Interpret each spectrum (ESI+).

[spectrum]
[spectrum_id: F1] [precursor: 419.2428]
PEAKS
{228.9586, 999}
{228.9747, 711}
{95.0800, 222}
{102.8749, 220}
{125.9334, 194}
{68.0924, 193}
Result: Tentative composition C24H35O6+. This ion alone may not settle the call. Some main peaks are unassigned, so the spectrum may be mixed. The spectrum may be mixed. It comes off at 25.9 min. Collision energy 23.

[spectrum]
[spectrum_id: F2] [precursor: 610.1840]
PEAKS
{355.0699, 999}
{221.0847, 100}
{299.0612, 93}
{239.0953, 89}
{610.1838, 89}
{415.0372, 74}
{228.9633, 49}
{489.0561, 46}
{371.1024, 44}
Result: Likely siloxane background ion. It comes off at 25.9 min. Collision energy 23.

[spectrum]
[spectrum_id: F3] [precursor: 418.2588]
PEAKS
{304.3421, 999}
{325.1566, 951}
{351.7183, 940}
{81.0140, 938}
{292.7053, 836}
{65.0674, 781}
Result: Tentative composition C24H36NO5+. This ion alone may not settle the call. Some main peaks are unassigned, so the spectrum may be mixed. It comes off at 25.9 min. Collision energy 23.

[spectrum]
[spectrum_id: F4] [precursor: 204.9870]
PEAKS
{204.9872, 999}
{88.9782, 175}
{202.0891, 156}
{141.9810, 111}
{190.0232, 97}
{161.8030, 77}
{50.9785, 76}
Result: Likely inorganic or metal-containing ion. The spectrum may be mixed. It comes off at 25.9 min. Collision energy 23.

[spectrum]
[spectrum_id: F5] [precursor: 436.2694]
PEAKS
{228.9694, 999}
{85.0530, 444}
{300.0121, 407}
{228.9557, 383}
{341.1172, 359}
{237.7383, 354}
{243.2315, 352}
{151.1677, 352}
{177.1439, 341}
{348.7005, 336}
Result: Tentative composition C24H38NO6+. This scan alone may not settle the call. Some main peaks are unassigned, so the spectrum may be mixed. It comes off at 25.9 min. Collision energy 23.

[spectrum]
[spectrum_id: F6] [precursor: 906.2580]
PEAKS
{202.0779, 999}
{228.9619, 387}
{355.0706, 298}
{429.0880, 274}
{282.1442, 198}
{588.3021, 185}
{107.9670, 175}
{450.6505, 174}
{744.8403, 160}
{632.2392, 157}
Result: Likely siloxane background ion. This scan alone may not settle the call. It comes off at 25.9 min. Collision energy 23.

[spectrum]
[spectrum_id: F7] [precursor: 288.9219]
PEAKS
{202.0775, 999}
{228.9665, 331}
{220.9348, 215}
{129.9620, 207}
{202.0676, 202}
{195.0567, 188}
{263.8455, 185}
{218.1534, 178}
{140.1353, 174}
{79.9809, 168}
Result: Likely inorganic or metal-containing ion. This scan alone may not settle the call. It comes off at 25.9 min. Collision energy 23.

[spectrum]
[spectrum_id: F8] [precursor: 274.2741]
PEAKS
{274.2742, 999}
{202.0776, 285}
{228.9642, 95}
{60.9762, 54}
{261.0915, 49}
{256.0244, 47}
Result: Tentative composition C16H36NO2+. It comes off at 25.9 min. Collision energy 23.

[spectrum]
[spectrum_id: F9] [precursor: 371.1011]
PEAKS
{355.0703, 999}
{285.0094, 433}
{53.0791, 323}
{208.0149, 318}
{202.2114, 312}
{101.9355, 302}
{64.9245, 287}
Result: Likely siloxane background ion. This scan alone may not settle the call. It comes off at 26.0 min. Collision energy 23.

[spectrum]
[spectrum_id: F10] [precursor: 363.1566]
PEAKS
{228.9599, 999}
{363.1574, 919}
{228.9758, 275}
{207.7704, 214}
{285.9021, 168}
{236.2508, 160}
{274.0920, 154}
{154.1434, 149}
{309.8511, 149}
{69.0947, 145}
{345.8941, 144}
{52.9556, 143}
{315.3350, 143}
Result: Tentative composition C21H24NaO4+. This ion alone may not settle the call. Some main peaks are unassigned, so the spectrum may be mixed. It comes off at 26.0 min. Collision energy 23.

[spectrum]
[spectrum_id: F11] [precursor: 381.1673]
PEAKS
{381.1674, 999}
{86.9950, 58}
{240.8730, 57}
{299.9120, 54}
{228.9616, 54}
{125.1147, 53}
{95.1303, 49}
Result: Tentative composition C21H26NaO5+. It comes off at 26.0 min. Collision energy 23.

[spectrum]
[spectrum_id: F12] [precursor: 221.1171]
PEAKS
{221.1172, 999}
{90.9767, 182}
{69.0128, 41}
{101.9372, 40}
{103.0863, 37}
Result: Ion formula C13H17O3+; adduct and structure open. Possibly formed in the source. The spectrum may be mixed. It comes off at 26.0 min. Collision energy 23.

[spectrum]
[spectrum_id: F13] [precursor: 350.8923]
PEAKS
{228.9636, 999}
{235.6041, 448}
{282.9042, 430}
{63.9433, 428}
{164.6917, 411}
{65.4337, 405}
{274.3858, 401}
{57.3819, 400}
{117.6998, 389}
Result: Likely inorganic or metal-containing ion. This scan alone may not settle the call. It comes off at 26.0 min. Collision energy 23.

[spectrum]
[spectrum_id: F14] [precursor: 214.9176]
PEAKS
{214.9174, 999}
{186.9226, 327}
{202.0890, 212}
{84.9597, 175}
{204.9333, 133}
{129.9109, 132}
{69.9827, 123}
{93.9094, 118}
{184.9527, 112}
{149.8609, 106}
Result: Likely inorganic or metal-containing ion. It comes off at 26.1 min. Collision energy 23.

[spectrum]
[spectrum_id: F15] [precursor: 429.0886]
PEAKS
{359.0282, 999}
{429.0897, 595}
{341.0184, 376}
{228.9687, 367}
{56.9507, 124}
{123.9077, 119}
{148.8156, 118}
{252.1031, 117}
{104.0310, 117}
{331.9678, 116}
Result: Likely siloxane background ion. It comes off at 26.1 min. Collision energy 23.

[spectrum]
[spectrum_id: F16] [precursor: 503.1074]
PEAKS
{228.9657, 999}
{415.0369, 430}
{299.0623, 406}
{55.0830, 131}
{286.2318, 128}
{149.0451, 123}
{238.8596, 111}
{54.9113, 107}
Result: Likely siloxane background ion. It comes off at 26.1 min. Collision energy 23.

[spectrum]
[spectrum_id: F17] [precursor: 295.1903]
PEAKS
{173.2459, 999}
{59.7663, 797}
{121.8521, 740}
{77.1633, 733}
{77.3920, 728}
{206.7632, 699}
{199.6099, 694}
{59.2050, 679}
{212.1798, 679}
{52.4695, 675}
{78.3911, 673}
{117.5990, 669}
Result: Tentative composition C17H27O4+. This ion alone may not settle the call. Some main peaks are unassigned, so the spectrum may be mixed. It comes off at 26.2 min. Collision energy 23.

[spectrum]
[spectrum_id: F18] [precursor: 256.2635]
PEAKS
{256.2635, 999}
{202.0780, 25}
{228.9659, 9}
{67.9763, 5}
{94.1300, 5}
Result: Tentative composition C16H34NO+. This ion alone may not settle the call. It comes off at 26.2 min. Collision energy 23.

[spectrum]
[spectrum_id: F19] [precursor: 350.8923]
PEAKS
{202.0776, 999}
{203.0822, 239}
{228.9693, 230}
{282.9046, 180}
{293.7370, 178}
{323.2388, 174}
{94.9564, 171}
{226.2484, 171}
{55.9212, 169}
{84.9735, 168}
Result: Likely inorganic or metal-containing ion. This scan alone may not settle the call. It comes off at 26.2 min. Collision energy 23.

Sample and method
Source: Homo sapiens
Instrument: Thermo Orbitrap Exploris 240
Material: cultured fibroblast cells
Strain: HFF-hTERT fibroblasts
Treatment: mock infection
Time: 24 hours post infection
This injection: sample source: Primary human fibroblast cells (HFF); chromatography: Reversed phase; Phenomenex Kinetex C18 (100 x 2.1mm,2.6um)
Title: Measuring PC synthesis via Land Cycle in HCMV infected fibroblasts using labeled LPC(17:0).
